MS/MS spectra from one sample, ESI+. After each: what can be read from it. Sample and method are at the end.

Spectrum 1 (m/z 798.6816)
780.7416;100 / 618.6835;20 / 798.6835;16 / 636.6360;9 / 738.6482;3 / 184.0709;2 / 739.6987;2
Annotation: Ion formula probably C47H92NO8+. This scan alone may not settle the call. Some main peaks are unassigned, so the spectrum may be mixed. It comes off at 1441 s.

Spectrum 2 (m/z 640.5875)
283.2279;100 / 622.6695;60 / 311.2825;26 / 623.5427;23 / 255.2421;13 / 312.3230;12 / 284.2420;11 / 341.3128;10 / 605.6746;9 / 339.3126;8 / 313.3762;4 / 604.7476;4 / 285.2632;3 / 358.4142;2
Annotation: Ion formula probably C39H78NO5+. Likely class: Glycerolipids. It comes off at 1462 s.
Peak assignments: 283.2279: C17H31O3+

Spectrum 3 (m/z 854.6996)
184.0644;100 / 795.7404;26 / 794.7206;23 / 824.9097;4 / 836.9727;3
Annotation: Ion formula probably C50H97NO7P+. This scan alone may not settle the call. It comes off at 1447 s.

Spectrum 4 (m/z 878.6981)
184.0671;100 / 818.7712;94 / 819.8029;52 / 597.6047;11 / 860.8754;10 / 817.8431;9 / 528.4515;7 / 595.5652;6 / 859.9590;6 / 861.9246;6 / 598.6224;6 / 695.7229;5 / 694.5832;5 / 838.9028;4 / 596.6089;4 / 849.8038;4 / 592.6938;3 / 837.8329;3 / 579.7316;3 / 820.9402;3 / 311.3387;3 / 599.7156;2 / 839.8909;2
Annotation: Ion formula probably C52H97NO7P+. This scan alone may not settle the call. Some main peaks are unassigned, so the spectrum may be mixed. It comes off at 1448 s.

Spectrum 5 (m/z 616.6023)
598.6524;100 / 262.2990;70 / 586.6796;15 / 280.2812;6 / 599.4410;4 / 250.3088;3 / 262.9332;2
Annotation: Ion formula C41H78NO2+; adduct and structure open. This scan alone may not settle the call. Some main peaks are unassigned, so the spectrum may be mixed. It comes off at 1450 s.

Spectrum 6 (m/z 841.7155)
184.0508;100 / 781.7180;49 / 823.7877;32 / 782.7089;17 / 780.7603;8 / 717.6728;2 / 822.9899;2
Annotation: Ion formula probably C49H98N2O6P+. This scan alone may not settle the call. It comes off at 1461 s.

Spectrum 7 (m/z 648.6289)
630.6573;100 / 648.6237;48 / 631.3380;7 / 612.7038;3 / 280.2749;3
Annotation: Ion formula probably C42H82NO3+. This scan alone may not settle the call. Some main peaks are unassigned, so the spectrum may be mixed. It comes off at 1476 s.

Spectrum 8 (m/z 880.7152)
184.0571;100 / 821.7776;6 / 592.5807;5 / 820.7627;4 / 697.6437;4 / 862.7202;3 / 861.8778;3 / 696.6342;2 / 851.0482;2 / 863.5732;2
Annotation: Ion formula probably C52H99NO7P+. This scan alone may not settle the call. It comes off at 1455 s.

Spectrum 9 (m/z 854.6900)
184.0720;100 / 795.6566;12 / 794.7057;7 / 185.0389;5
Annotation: Ion formula probably C50H95NO7P+. What was isolated is the M+2 isotope of that ion. It comes off at 1439 s.

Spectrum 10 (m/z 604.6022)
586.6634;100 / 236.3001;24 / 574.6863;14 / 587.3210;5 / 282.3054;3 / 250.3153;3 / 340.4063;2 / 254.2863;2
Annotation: Likely inorganic or metal-containing ion. It comes off at 1479 s.

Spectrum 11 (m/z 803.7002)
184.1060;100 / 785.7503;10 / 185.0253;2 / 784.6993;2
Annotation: Ion formula probably C46H96N2O6P+. This scan alone may not settle the call. Some main peaks are unassigned, so the spectrum may be mixed. It comes off at 1444 s.

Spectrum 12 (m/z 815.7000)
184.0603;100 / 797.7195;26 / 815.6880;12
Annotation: Ion formula C47H96N2O6P+; adduct and structure open. It comes off at 1472 s.

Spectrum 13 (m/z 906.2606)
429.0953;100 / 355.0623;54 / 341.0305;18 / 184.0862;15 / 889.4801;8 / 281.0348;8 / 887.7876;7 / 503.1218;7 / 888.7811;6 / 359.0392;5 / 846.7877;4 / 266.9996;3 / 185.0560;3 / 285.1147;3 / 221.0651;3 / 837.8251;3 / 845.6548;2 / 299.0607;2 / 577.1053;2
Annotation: Likely siloxane background ion. It comes off at 1451 s.

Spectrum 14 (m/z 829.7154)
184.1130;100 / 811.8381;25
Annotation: Ion formula probably C48H98N2O6P+. It comes off at 1485 s.
Peak assignments: 184.1130: C13H14N+

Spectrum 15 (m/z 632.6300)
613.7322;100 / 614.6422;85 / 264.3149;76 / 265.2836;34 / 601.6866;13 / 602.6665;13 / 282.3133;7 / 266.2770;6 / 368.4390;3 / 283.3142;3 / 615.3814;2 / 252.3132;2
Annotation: Ion formula C42H82NO2+; adduct and structure open. This scan alone may not settle the call. Some main peaks are unassigned, so the spectrum may be mixed. It comes off at 1467 s.

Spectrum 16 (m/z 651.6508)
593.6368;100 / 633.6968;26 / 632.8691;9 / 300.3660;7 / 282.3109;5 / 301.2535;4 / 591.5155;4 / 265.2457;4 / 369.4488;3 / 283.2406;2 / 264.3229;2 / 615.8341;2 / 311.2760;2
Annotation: Likely inorganic or metal-containing ion. This scan alone may not settle the call. It comes off at 1437 s.

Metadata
Organism or sample type: Homo sapiens
Acquired on: LTQ Velos ETD
Study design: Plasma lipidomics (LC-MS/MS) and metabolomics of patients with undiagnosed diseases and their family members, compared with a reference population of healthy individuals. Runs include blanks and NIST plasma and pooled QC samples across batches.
Material: blood plasma
Method: LC-MS/MS lipidomics, positive mode
Data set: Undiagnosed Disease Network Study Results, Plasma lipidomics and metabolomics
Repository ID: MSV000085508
